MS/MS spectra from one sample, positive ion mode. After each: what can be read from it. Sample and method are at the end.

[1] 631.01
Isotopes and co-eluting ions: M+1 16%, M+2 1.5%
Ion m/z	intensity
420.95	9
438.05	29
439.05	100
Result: Reads as inorganic or metal-containing ion. A better scan would help confirm this. Estimated probability 0.78. RT 9.6 min. Energy setting: 35.

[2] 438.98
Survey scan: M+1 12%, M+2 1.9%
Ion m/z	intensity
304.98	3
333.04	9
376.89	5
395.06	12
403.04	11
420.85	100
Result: Reads as inorganic or metal-containing ion. A better scan would help confirm this. Estimated probability 0.78. RT 9.6 min. Energy setting: 35.

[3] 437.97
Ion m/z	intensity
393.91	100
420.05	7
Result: Reads as inorganic or metal-containing ion. Estimated probability 0.65. RT 9.6 min. Energy setting: 35.

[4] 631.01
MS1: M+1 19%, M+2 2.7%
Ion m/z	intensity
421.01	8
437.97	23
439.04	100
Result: Reads as inorganic or metal-containing ion. A better scan would help confirm this. Estimated probability 0.78. RT 9.6 min. Energy setting: 35.

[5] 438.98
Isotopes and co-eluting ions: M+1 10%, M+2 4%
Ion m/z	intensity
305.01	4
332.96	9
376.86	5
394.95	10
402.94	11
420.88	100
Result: Reads as inorganic or metal-containing ion. A better scan would help confirm this. Estimated probability 0.78. RT 9.6 min. Energy setting: 35.

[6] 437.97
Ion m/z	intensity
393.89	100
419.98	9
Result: Reads as inorganic or metal-containing ion. Estimated probability 0.65. RT 9.6 min. Energy setting: 35.

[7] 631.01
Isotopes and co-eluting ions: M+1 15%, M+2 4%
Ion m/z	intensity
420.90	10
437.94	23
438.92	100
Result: Reads as inorganic or metal-containing ion. Estimated probability 0.80. RT 9.6 min. Energy setting: 35.

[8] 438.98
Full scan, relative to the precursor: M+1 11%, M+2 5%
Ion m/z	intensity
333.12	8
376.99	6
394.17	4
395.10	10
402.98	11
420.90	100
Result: Reads as inorganic or metal-containing ion. A better scan would help confirm this. Estimated probability 0.78. RT 9.6 min. Energy setting: 35.

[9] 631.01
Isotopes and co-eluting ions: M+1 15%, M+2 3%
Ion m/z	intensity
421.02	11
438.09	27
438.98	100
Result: Reads as inorganic or metal-containing ion. A better scan would help confirm this. Estimated probability 0.78. RT 9.6 min. Energy setting: 35.

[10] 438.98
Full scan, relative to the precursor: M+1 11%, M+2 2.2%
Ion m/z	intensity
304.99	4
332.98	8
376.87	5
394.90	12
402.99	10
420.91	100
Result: Reads as inorganic or metal-containing ion. A better scan would help confirm this. Estimated probability 0.78. RT 9.7 min. Energy setting: 35.

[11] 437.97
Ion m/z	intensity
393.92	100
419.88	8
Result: Reads as inorganic or metal-containing ion. Estimated probability 0.65. RT 9.7 min. Energy setting: 35.

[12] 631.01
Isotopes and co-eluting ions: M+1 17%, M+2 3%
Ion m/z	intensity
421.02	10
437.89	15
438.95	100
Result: Reads as inorganic or metal-containing ion. Estimated probability 0.65. RT 9.7 min. Energy setting: 35.

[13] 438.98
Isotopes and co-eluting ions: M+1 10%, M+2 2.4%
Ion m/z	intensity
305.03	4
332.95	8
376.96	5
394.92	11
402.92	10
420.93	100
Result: Reads as inorganic or metal-containing ion. Estimated probability 0.80. RT 9.7 min. Energy setting: 35.

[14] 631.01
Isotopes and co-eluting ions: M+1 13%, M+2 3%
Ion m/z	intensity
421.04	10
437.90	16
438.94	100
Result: Reads as inorganic or metal-containing ion. Estimated probability 0.65. RT 9.7 min. Energy setting: 35.

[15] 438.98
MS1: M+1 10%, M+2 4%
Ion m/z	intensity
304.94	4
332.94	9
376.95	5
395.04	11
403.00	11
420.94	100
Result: Reads as inorganic or metal-containing ion. A better scan would help confirm this. Estimated probability 0.78. RT 9.7 min. Energy setting: 35.

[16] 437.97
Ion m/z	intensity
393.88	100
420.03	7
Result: Reads as inorganic or metal-containing ion. Estimated probability 0.65. RT 9.7 min. Energy setting: 35.

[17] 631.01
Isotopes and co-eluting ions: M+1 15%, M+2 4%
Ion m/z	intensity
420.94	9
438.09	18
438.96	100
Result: Reads as inorganic or metal-containing ion. A better scan would help confirm this. Estimated probability 0.78. RT 9.7 min. Energy setting: 35.

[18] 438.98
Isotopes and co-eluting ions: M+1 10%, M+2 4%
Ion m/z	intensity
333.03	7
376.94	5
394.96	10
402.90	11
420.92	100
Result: Reads as inorganic or metal-containing ion. A better scan would help confirm this. Estimated probability 0.78. RT 9.7 min. Energy setting: 35.

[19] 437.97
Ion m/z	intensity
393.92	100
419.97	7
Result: Reads as inorganic or metal-containing ion. Estimated probability 0.65. RT 9.7 min. Energy setting: 35.

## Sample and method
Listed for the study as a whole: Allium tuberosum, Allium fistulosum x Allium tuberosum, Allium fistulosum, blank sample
MS platform: LTQ-FT (Thermo Fisher Scientific)
Sample: cultivar: Kinumidori; organism: Allium tuberosum; tissue: leaf
Title: Comaparaive metabolite analysis of three Allium species
